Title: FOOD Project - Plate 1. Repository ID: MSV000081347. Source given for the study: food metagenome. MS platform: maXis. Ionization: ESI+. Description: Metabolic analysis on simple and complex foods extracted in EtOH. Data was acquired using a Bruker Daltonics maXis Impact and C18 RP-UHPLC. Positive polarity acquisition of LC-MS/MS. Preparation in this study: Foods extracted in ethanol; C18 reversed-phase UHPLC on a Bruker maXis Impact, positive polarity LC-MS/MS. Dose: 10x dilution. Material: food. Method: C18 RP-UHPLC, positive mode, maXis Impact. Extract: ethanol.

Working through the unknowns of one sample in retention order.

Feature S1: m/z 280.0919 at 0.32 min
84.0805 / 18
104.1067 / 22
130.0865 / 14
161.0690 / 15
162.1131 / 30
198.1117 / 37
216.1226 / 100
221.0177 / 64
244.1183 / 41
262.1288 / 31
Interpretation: Ion formula C8H20NNaO6P+; adduct and structure open. This ion alone may not settle the call.

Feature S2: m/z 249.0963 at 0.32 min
85.0287 / 26 (C4H5O2+)
103.0412 / 6
114.0666 / 100 (C4H8N3O+)
115.0686 / 6
118.0861 / 18 (C5H12NO2+)
132.0750 / 7
135.0023 / 30
136.0482 / 6 (C4H7N3NaO+)
178.0574 / 9
249.0947 / 5 (precursor)
Interpretation: Likely Carnosine, NCCC(=O)NC(Cc1cnc[nH]1)C(=O)O (C9H14N4O3, [M+Na]+). This ion alone may not settle the call.

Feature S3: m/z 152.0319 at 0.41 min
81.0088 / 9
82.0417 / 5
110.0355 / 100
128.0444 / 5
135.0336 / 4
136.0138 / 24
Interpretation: Best ion formula, uncertain: C5H7NNaO3+. This ion alone may not settle the call. Some main peaks are unassigned, so the spectrum may be mixed.

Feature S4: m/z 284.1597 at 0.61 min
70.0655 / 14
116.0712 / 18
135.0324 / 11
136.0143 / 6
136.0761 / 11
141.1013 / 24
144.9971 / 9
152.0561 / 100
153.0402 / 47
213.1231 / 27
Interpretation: Fragments with one fitting formula: 136.0761 C8H10NO+, 116.0712 C5H10NO2+, 70.0655 C4H8N+.

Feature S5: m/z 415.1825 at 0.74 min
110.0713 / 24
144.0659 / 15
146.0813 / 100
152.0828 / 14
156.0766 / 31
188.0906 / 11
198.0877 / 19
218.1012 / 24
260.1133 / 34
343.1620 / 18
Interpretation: Fragments with one fitting formula: 156.0766 C6H10N3O2+, 146.0813 C6H12NO3+, 144.0659 C6H10NO3+, 110.0713 C5H8N3+. Commonly read as 110.0713 (histidine immonium), though other structures fit.

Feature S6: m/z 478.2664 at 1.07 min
126.0550 / 18 (C6H8NO2+)
141.1023 / 66 (C7H13N2O+)
169.0972 / 54 (C8H13N2O2+)
195.1127 / 23 (C10H15N2O2+)
213.1231 / 100 (C10H17N2O3+)
214.1269 / 15
266.1505 / 26 (C13H20N3O3+)
310.1757 / 97 (C15H24N3O4+)
311.1802 / 15
407.2296 / 35 (C20H31N4O5+ (loss of C3H5NO))
Interpretation: Likely CC(N)C(=O)N1CCCC1C(=O)N1CCCC1C(=O)N1CCCC1C(=O)N1CCCC1C(=O)O or a close isomer (C23H35N5O6, [M+H]+).
Possible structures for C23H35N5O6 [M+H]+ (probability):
CC(N)C(=O)N1CCCC1C(=O)N1CCCC1C(=O)N1CCCC1C(=O)N1CCCC1C(=O)O, p=0.74
none of these, p=0.26

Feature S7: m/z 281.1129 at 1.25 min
88.0404 / 9
91.0553 / 8 (C7H7+)
103.0537 / 9 (C8H7+)
120.0815 / 100 (C8H10N+)
121.0841 / 8
131.0500 / 8 (C9H7O+)
166.0852 / 15
172.0726 / 6
175.0878 / 23 (C10H11N2O+)
200.0697 / 24
Interpretation: Best ion formula, uncertain: C13H17N2O5+. The call may need more than this one scan.
Possible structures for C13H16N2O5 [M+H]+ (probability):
beta-aspartyl-phenylalanine, NC(CC(=O)NC(Cc1ccccc1)C(=O)O)C(=O)O, p=0.14
Asp-Phe, NC(CC(=O)O)C(=O)NC(Cc1ccccc1)C(=O)O, p=0.04
none of these, p=0.82

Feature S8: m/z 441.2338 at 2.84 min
70.0666 / 16
116.0702 / 25 (C5H10NO2+)
199.1078 / 57 (C9H15N2O3+)
200.1105 / 10
201.1239 / 5 (C9H17N2O3+)
215.1354 / 6
227.1022 / 100 (C10H15N2O4+)
228.1055 / 13
326.1683 / 19
330.1666 / 4 (C14H24N3O6+)
Interpretation: Best ion formula, uncertain: C20H33N4O7+.

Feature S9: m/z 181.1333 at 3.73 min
70.0665 / 5
95.0603 / 9 (C5H7N2+ (loss of C5H10O))
97.9690 / 6
109.0777 / 14
110.0837 / 15
111.0927 / 11 (C6H11N2+ (loss of C4H6O))
125.0706 / 5 (C6H9N2O+ (loss of C4H8))
138.0787 / 100 (C7H10N2O+•)
139.0860 / 88 (C7H11N2O+ (loss of C3H6))
181.1343 / 25 (precursor)
Interpretation: Best ion formula, uncertain: C10H17N2O+. The call may need more than this one scan.

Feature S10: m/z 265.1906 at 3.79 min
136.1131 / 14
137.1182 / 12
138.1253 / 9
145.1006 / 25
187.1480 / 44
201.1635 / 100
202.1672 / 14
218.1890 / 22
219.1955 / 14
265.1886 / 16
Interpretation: Ion formula C15H25N2O2+; adduct and structure open.

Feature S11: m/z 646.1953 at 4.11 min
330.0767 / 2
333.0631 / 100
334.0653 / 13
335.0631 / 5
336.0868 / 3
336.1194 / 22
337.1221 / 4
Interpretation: Formula candidates: C25H37NNaO17+ (score 0.31, explains 100%).

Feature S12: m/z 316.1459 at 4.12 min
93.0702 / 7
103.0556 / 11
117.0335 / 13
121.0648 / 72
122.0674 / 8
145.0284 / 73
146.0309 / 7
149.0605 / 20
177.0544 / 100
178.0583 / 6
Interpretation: Fragments with one fitting formula: 121.0648 C8H9O+, 93.0702 C7H9+.

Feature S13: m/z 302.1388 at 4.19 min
69.0727 / 10
86.0983 / 8
112.0751 / 100 (C6H10NO+)
131.0499 / 33 (C9H7O+)
161.0604 / 20 (C10H9O2+)
173.0170 / 5
189.0564 / 7
199.0385 / 77 (C12H7O3+)
284.1268 / 14
Interpretation: [M+H]+ of C17H19NO4; a weak lead is O=C(C1OC1C=Cc1ccc2c(c1)OCO2)N1CCCCC1 or something close to it.
Possible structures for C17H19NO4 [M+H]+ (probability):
O=C(C1OC1C=Cc1ccc2c(c1)OCO2)N1CCCCC1, p=0.49
none of these, p=0.51

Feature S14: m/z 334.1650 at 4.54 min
112.0759 / 12 (C6H10NO+)
131.0502 / 10 (C9H7O+)
138.0914 / 11 (C8H12NO+)
159.0438 / 15 (C10H7O2+)
165.0542 / 100 (C9H9O3+)
187.0390 / 14 (C11H7O3+)
189.0540 / 23 (C11H9O3+)
217.0487 / 23
274.1465 / 13
302.1356 / 13
Interpretation: [M+H]+ of C18H23NO5; best candidate, uncertain: COC(c1ccc2c(c1)OCO2)C(O)C=CC(=O)N1CCCCC1.
Possible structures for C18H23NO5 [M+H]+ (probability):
COC(c1ccc2c(c1)OCO2)C(O)C=CC(=O)N1CCCCC1, p=0.56
none of these, p=0.44

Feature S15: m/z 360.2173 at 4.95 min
86.0974 / 21 (C5H12N+)
135.0427 / 25
136.0478 / 6
149.0220 / 7
150.0297 / 13
165.0545 / 100 (C9H9O3+)
166.0564 / 10
331.0486 / 6
360.2157 / 4 (precursor)
Interpretation: Ion formula C21H30NO4+; adduct and structure open. Class: Benzodioxoles. This scan alone may not settle the call.

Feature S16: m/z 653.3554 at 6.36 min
336.1558 / 8
337.1028 / 12
337.2766 / 7
338.1736 / 100 (C19H25NNaO3+)
339.1771 / 18
340.1731 / 7 (C15H27NNaO6+)
557.1688 / 8
614.1875 / 6
616.1768 / 47
617.1814 / 6
Interpretation: Best ion formula, uncertain: C38H50N2NaO6+.

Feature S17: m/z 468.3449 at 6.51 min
86.0973 / 14 (C5H12N+)
104.1072 / 76 (C5H14NO+)
124.9994 / 34 (C2H6O4P+)
166.0603 / 6
181.0267 / 14 (C5H10O5P+)
184.0735 / 100 (C5H15NO4P+)
185.0762 / 13
240.1000 / 17 (C8H19NO5P+)
466.3282 / 52
468.3456 / 31 (precursor)
Interpretation: Tentatively the lipid LPC O-15:0 (C23H50NO6P, [M+H]+).

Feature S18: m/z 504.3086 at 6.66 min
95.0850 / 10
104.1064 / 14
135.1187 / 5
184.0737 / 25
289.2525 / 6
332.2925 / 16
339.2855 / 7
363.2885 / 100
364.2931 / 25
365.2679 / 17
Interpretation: Ion formula C25H47NO7P+; adduct and structure open.

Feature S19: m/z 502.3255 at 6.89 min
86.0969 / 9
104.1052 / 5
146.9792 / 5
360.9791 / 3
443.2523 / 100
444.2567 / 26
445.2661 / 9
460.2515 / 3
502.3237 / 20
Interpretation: Ion formula C24H50NNaO6P+; adduct and structure open.

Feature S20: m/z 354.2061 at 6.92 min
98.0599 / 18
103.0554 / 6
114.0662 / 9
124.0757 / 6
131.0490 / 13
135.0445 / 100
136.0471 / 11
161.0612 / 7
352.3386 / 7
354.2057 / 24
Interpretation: Fragments with one fitting formula: 131.0490 C9H7O+, 124.0757 C7H10NO+, 114.0662 C4H8N3O+, 98.0599 C5H8NO+.

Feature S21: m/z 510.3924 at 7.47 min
86.0969 / 10 (C5H12N+)
104.1074 / 100 (C5H14NO+)
124.9992 / 31 (C2H6O4P+)
181.0282 / 6
184.0734 / 100 (C5H15NO4P+)
185.0769 / 5
240.0974 / 8
467.2513 / 5
508.3755 / 27
510.3916 / 66 (precursor)
Interpretation: Probably LPC O-18:0, C26H56NO6P, as [M+H]+.

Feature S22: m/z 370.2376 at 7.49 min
86.0978 / 6
98.0969 / 17 (C6H12N+)
112.0781 / 7
131.0480 / 10
135.0433 / 100 (C8H7O2+)
136.0476 / 6
161.0592 / 10 (C10H9O2+)
248.2035 / 8
285.1490 / 7 (C18H21O3+ (loss of C5H11N))
370.2386 / 54 (precursor)
Interpretation: Ion C23H32NO3+, likely [M+H]+ of C23H31NO3; structure open. This scan alone may not settle the call.
Possible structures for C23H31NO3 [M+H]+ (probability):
O=C(C=CCCCCCCC=Cc1ccc2c(c1)OCO2)N1CCCCC1, p=0.38
none of these, p=0.62

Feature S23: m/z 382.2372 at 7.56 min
84.0815 / 10 (C5H10N+)
98.0607 / 8 (C5H8NO+)
114.0673 / 11
131.0495 / 17 (C9H7O+)
135.0442 / 89 (C8H7O2+)
136.0472 / 10
157.0653 / 8 (C11H9O+)
161.0589 / 12 (C10H9O2+)
283.1695 / 5 (C19H23O2+ (loss of C5H9NO))
382.2375 / 100 (precursor)
Interpretation: [M+H]+ of C24H31NO3; a weak lead is O=C(C=CC=CCCCCCCC=Cc1ccc2c(c1)OCO2)N1CCCC1 or something close to it. Class: Benzodioxoles.
Possible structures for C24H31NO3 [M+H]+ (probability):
O=C(C=CC=CCCCCCCC=Cc1ccc2c(c1)OCO2)N1CCCC1, p=0.60
CC(C)CNC(=O)C=CC=CCCCCC=CC=Cc1ccc2c(c1)OCO2 (in silico), p=0.03
none of these, p=0.37

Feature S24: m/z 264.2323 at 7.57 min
81.0343 / 17 (C5H5O+)
84.0822 / 5
86.0972 / 7 (C5H12N+)
95.0499 / 8 (C6H7O+)
95.0850 / 6 (C7H11+)
112.0760 / 12 (C6H10NO+)
124.1119 / 4 (C8H14N+)
138.0922 / 11 (C8H12NO+)
236.2365 / 4
264.2316 / 100 (precursor)
Interpretation: Tentatively the lipid FA 12:2 amide of piperidine (C17H29NO, [M+H]+).

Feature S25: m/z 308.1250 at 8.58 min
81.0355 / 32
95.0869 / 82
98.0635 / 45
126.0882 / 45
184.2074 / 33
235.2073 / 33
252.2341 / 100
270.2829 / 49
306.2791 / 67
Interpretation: Best ion formula, uncertain: C17H19NNaO3+. This ion alone may not settle the call.
